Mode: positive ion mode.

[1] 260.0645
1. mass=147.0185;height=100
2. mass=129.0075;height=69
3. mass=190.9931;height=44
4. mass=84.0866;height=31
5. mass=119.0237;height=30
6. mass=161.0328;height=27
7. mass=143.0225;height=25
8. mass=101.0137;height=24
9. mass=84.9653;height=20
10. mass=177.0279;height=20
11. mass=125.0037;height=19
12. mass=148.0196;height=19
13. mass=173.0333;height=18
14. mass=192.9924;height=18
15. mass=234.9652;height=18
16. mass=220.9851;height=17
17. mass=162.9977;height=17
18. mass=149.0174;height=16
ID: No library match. Formula: undetermined. Retention time: 0.3 min.

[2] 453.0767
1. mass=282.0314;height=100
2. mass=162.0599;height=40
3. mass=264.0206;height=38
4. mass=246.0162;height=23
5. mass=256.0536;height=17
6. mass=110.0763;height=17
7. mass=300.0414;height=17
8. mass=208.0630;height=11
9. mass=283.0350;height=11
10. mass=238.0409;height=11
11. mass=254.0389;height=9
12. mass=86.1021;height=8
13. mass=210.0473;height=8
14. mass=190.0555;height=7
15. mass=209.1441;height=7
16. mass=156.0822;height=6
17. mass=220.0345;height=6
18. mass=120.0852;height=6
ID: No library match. Tentative formulas, best first: C14H21N4O9S2+ (88% of fragment height). Retention time: 2.8 min.

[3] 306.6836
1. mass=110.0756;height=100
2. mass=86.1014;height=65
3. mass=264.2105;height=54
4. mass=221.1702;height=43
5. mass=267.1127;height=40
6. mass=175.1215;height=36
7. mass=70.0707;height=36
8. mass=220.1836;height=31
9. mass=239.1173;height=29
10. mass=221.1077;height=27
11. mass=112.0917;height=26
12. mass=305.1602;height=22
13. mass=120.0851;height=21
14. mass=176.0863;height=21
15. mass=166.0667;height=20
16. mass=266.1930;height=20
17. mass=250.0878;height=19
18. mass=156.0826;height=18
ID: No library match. Formula: undetermined. Retention time: 3.0 min.

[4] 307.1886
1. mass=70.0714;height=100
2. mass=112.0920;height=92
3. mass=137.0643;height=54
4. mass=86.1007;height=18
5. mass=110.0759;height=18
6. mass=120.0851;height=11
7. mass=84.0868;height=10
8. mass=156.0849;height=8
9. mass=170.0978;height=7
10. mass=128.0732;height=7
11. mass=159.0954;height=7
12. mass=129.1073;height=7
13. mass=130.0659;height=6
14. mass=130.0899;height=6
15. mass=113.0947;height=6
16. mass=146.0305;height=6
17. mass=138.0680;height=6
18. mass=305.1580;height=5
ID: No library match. Formula: undetermined. Retention time: 3.0 min.

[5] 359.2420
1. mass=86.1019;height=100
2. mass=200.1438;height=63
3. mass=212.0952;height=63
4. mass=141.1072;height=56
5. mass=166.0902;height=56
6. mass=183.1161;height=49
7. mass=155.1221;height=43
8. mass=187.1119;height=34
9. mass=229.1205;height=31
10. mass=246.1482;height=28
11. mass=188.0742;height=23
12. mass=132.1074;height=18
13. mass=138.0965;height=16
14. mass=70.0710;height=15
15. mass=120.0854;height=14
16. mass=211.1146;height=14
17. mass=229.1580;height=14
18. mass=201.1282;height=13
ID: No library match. Formula: undetermined. Retention time: 3.4 min.

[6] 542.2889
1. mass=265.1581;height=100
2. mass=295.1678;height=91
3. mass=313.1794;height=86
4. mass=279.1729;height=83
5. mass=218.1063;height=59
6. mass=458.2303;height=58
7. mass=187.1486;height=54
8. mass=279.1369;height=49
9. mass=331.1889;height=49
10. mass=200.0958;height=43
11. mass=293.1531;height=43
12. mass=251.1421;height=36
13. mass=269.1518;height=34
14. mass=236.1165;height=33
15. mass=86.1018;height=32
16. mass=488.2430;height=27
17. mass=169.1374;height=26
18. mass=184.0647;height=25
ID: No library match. Tentative formulas, best first: C27H45NO8P+ (92% of fragment height). Retention time: 3.5 min.

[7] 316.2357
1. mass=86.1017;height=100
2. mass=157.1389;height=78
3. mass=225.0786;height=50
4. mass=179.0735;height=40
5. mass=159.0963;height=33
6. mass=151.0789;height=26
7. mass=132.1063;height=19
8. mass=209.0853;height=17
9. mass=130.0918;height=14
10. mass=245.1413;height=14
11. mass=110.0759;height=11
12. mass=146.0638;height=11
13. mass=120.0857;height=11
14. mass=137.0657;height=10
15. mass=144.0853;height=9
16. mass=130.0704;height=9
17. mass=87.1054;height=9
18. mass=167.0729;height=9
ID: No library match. Formula: undetermined. Retention time: 3.5 min.

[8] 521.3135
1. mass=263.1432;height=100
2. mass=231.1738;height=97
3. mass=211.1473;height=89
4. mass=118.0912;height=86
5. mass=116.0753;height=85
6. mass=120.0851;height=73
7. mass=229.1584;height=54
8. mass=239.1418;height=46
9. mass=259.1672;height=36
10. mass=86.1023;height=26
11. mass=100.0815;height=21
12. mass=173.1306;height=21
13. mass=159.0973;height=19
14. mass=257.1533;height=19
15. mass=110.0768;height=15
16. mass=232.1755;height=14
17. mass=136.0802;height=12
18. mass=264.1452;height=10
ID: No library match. Formula: undetermined. Retention time: 3.8 min.

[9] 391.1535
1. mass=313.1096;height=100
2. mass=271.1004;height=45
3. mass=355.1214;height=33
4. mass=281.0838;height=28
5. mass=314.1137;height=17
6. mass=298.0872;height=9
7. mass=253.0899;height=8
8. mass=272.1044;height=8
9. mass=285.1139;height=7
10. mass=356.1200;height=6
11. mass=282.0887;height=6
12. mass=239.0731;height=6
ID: Likely metal adduct ion. (p = 0.56). Retention time: 4.2 min.

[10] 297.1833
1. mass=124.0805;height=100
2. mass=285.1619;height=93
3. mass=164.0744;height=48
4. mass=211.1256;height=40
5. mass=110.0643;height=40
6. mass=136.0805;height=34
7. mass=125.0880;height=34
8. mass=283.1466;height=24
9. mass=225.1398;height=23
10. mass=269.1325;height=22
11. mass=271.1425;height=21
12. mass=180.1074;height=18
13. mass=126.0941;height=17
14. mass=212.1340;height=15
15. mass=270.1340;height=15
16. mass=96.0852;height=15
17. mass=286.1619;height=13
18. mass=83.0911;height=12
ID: Ion formula probably C18H26NaO2+. This ion alone may not settle the call. Some main peaks are unassigned, so the spectrum may be mixed. Retention time: 4.4 min.

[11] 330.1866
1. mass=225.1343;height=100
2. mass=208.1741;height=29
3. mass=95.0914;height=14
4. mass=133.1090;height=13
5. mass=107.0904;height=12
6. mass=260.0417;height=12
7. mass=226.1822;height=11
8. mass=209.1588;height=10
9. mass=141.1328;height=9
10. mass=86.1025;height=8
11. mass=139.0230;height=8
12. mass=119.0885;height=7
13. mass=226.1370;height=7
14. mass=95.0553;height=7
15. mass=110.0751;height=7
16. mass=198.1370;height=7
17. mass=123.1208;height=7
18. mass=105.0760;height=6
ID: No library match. Formula: undetermined. Retention time: 5.0 min.

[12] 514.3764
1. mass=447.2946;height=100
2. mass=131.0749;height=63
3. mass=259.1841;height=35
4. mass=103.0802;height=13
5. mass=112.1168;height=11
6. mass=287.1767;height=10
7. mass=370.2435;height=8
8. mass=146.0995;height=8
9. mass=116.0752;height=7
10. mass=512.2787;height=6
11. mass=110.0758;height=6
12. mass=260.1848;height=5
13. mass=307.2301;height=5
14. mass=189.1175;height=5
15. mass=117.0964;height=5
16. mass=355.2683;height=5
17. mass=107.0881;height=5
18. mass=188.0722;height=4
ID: Ion formula probably C28H52NO7+. Retention time: 5.3 min.

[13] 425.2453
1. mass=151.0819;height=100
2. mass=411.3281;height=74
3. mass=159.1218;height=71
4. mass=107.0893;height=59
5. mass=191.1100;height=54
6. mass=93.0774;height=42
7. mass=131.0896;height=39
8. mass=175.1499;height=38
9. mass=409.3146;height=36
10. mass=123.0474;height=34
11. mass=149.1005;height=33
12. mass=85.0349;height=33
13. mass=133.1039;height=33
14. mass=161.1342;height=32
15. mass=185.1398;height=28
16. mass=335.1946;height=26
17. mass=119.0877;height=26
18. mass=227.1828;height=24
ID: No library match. Formula: undetermined. Retention time: 6.5 min.

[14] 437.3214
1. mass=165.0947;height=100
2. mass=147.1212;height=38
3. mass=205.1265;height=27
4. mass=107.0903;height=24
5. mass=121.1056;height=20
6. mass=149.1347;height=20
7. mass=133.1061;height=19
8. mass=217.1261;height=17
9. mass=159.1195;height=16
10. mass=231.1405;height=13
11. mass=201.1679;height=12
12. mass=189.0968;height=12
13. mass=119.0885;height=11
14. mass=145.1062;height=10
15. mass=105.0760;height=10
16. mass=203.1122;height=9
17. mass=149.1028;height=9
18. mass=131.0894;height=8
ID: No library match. Formula: undetermined. Retention time: 6.5 min.

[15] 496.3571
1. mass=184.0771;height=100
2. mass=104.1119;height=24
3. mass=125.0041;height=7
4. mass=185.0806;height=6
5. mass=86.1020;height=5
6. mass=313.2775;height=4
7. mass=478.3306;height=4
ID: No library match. Tentative formulas, best first: C28H51NO4P+ (67% of fragment height). Retention time: 6.7 min.

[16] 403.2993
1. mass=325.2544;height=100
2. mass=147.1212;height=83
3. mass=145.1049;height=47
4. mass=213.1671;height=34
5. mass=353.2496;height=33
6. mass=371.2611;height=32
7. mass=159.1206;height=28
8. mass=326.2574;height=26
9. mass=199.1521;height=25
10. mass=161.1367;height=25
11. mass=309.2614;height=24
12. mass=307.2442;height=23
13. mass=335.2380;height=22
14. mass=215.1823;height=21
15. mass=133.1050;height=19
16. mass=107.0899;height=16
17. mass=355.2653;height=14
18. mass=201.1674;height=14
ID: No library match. Formula: undetermined. Losses from the precursor: C5H8 to 335.2380, C6H6 to 325.2544. Retention time: 6.9 min.

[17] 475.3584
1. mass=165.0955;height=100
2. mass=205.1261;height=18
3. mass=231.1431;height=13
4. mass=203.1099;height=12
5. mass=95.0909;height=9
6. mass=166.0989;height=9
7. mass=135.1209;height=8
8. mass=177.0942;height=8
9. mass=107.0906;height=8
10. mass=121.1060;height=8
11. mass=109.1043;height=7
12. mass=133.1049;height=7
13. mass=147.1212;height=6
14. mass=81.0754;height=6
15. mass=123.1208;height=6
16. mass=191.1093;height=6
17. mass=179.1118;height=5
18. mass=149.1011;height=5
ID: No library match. Tentative formulas, best first: C25H51N2O4S+ (66% of fragment height). Retention time: 7.0 min.

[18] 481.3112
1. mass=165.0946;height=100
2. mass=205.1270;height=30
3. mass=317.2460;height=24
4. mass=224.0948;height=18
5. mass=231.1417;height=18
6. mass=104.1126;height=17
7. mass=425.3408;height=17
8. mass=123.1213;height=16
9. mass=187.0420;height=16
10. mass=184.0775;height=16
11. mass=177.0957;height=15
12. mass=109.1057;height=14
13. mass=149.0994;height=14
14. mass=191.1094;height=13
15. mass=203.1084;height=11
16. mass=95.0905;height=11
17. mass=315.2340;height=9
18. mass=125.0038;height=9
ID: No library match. Tentative formulas, best first: C26H45N2O4S+ (78% of fragment height). Retention time: 7.0 min.

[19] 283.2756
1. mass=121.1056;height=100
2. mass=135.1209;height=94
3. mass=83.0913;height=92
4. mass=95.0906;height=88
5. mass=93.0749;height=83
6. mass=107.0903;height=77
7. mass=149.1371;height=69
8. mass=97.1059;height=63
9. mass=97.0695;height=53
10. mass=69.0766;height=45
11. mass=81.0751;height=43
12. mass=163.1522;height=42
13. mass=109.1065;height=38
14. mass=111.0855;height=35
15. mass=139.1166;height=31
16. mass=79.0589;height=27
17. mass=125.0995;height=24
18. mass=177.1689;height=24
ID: Ion formula probably C17H35N2O+. This spectrum alone may not be enough to confirm it. Some main peaks are unassigned, so the spectrum may be mixed. Retention time: 7.3 min.

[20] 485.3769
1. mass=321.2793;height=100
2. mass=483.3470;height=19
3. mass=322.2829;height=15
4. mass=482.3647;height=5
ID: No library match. Tentative formulas, best first: C28H54O4P+ (68% of fragment height). Top candidate: [M+H]+ of C28H53O4P. Retention time: 8.1 min.

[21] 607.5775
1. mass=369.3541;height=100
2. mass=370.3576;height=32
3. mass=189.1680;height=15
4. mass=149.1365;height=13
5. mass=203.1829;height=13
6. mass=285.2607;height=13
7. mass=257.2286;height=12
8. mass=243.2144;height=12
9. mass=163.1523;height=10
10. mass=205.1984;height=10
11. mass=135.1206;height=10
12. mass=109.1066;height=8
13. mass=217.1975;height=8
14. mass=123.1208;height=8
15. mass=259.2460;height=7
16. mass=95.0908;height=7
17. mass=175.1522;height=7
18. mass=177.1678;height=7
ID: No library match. Tentative formulas, best first: C38H75N2O3+ (31% of fragment height). Retention time: 8.5 min.

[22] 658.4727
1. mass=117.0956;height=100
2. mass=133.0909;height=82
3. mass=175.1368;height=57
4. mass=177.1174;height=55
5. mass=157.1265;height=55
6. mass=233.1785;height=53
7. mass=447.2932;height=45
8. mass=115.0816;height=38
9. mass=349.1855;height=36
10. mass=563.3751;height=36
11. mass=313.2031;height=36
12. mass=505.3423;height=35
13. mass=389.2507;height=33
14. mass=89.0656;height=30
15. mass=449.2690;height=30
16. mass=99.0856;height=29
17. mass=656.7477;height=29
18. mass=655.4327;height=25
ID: Ion formula probably C32H68NO12+. This spectrum alone may not be enough to confirm it. Some main peaks are unassigned, so the spectrum may be mixed. Retention time: 9.0 min.

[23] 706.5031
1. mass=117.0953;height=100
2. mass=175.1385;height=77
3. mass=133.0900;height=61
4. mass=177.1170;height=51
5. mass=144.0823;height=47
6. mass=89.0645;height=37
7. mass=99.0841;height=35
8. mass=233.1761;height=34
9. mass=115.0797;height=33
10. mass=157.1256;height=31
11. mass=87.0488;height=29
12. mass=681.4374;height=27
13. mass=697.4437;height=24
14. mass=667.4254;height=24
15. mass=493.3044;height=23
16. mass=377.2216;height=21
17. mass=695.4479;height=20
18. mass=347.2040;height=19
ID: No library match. Formula: undetermined. Retention time: 9.1 min.

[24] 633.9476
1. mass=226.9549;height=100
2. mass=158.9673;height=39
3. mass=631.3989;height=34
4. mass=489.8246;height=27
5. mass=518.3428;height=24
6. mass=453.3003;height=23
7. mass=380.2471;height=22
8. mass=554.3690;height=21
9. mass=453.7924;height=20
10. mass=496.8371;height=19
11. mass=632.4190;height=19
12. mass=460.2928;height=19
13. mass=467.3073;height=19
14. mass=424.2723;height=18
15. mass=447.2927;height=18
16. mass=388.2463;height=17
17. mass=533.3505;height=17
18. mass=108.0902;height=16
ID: Likely inorganic or metal-containing ion. A better scan would help confirm this. (p = 0.78). Retention time: 11.9 min.

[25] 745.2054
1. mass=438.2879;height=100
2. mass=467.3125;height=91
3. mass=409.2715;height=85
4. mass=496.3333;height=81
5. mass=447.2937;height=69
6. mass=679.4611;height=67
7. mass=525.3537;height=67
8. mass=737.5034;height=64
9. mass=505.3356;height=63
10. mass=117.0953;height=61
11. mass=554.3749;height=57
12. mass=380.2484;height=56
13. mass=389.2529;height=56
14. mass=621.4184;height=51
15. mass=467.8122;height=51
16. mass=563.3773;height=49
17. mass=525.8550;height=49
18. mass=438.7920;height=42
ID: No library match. Formula: undetermined. Retention time: 12.2 min.

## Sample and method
Species: Mus musculus
Acquired on: impact
Sample: infection phase: post; method: LC-MS C18 positive ESI, maXis Impact; treatment: uninfected control; health: healthy; material: feces; latitude and longitude as deposited: 32.84 N, 117.26 W; time: day 3 post-infection; extract: 50% methanol
Tags: Chagas, fecal, Trypanosoma cruzi
